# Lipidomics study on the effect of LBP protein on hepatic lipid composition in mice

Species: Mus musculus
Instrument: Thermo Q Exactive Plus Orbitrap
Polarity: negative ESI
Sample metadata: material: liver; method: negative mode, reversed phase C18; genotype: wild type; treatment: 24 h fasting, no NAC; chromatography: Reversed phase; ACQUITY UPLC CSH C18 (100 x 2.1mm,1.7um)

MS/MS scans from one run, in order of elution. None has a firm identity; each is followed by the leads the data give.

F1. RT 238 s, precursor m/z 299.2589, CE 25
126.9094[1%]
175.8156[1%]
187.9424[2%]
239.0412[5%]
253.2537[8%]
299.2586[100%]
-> Composition C18H35O3-; not identified further.

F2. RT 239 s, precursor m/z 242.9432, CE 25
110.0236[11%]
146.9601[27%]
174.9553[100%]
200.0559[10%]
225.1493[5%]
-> Reads as inorganic or metal-containing ion. The spectrum may be mixed.

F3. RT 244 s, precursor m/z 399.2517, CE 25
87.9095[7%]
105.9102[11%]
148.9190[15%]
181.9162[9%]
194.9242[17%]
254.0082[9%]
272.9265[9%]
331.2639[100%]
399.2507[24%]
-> A weak lead: FA 22:4, C22H36O2, [M-H+HCOONa]-. Another ion of the same compound would help confirm this.
Peaks:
- m/z 399.2507 C23H36NaO4- (precursor)
- m/z 331.2639 C22H35O2- loss of CHNaO2
